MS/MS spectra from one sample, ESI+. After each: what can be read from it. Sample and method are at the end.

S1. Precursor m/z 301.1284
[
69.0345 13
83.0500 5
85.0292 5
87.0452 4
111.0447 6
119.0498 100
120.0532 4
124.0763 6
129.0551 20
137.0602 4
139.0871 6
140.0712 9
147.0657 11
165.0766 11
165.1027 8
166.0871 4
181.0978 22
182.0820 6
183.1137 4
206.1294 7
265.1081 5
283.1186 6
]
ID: Fragments with one fitting formula: 165.1027 C9H13N2O+, 165.0766 C6H13O5+, 147.0657 C6H11O4+, 140.0712 C7H10NO2+, 139.0871 C7H11N2O+, 129.0551 C6H9O3+, 124.0763 C7H10NO+, 111.0447 C6H7O2+. Formula: undetermined. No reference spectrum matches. RT = 2.5 min

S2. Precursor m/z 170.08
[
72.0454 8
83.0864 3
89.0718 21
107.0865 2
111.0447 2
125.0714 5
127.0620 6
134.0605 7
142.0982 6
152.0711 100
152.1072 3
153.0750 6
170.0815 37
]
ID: Fragments with one fitting formula: 152.0711 C8H10NO2+, 125.0714 C6H9N2O+, 89.0718 C3H9N2O+. Formula: undetermined. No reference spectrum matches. RT = 2.6 min

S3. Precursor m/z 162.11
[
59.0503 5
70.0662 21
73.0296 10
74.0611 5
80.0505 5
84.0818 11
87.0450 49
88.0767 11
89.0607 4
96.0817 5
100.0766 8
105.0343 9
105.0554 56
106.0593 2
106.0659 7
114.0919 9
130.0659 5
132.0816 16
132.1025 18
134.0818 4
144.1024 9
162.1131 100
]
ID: Formula: undetermined. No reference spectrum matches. RT = 2.7 min

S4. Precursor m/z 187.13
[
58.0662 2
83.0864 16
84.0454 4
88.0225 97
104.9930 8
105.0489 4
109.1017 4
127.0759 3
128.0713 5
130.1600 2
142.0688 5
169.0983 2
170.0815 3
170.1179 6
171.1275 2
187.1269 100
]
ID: Formula: undetermined. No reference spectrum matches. RT = 2.5 min

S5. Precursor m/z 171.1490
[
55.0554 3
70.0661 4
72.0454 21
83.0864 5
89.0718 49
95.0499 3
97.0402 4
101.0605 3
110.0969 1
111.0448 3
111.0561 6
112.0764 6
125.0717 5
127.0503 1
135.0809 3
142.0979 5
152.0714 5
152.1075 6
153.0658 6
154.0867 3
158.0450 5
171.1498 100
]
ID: Fragments with one fitting formula: 112.0764 C6H10NO+, 89.0718 C3H9N2O+, 83.0864 C6H11+. Formula: undetermined. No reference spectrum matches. RT = 2.5 min

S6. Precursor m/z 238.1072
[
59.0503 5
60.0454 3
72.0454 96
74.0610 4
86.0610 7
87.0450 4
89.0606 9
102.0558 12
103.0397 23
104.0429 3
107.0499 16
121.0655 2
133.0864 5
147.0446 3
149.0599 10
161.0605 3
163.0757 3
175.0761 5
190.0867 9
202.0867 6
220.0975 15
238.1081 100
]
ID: Fragments with one fitting formula: 133.0864 C6H13O3+, 107.0499 C7H7O+, 103.0397 C4H7O3+, 102.0558 C4H8NO2+, 89.0606 C4H9O2+, 86.0610 C4H8NO+. Formula: undetermined. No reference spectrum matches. RT = 2.6 min

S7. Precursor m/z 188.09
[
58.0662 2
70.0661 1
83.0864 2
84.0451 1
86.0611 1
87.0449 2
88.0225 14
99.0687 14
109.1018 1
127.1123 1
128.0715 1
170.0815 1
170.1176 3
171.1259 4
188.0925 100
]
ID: Formula: undetermined. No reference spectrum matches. RT = 2.6 min

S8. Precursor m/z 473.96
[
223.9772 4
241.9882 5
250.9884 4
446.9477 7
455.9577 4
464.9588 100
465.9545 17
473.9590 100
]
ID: Likely inorganic or metal-containing ion. Estimated probability 0.80. RT = 2.5 min

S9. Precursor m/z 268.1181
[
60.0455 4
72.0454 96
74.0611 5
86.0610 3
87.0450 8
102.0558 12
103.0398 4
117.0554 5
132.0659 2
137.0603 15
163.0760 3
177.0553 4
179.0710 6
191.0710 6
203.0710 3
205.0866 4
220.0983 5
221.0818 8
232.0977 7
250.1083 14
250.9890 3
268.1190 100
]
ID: Fragments with one fitting formula: 137.0603 C8H9O2+, 117.0554 C5H9O3+, 102.0558 C4H8NO2+. Formula: undetermined. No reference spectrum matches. RT = 2.4 min

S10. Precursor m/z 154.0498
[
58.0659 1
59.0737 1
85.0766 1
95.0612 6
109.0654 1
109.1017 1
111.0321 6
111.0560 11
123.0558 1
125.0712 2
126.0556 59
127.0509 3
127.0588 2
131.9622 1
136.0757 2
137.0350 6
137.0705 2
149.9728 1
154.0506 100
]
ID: Fragments with one fitting formula: 126.0556 C6H8NO2+. Formula: undetermined. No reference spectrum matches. RT = 2.5 min

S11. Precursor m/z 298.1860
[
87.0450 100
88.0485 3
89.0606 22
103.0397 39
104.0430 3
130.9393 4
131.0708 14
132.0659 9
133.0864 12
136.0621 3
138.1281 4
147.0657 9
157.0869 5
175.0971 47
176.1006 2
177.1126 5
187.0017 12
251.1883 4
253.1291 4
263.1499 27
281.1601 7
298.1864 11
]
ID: Fragments with one fitting formula: 133.0864 C6H13O3+, 89.0606 C4H9O2+, 87.0450 C4H7O2+. Formula: undetermined. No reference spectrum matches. RT = 2.5 min

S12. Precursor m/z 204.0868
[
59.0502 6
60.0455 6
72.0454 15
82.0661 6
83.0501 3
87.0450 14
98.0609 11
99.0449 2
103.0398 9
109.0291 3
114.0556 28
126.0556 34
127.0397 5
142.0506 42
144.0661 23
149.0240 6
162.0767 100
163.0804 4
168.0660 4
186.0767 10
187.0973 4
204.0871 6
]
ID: Fragments with one fitting formula: 162.0767 C6H12NO4+, 144.0661 C6H10NO3+, 142.0506 C6H8NO3+, 127.0397 C6H7O3+, 126.0556 C6H8NO2+, 114.0556 C5H8NO2+, 103.0398 C4H7O3+, 98.0609 C5H8NO+. Formula: undetermined. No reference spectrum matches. RT = 2.4 min

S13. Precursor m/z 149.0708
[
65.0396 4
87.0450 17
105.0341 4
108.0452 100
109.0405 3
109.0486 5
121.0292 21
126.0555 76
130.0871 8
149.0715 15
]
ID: Fragments with one fitting formula: 108.0452 C6H6NO+. Formula: undetermined. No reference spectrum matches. RT = 2.5 min

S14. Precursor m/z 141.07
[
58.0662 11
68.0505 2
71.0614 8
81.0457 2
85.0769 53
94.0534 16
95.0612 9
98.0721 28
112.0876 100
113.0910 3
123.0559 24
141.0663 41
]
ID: Formula: undetermined. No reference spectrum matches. RT = 2.5 min

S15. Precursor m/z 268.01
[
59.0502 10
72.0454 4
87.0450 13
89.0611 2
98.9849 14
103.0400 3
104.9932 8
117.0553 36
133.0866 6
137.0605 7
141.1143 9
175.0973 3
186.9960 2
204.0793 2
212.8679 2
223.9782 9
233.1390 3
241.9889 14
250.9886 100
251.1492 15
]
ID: Likely inorganic or metal-containing ion. A better scan would help confirm this. Estimated probability 0.78. RT = 2.6 min

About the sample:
Species: Avena barbata
MS platform: Q Exactive
Preparation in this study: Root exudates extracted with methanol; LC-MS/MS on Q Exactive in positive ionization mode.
Sample metadata: material: root exudate; time: 12 weeks; extract: methanol; method: positive mode, MS/MS, Q Exactive; setting: hydroponic culture
Title: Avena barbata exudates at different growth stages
Tags: Plant exudates, LCMS, Avena
Accession: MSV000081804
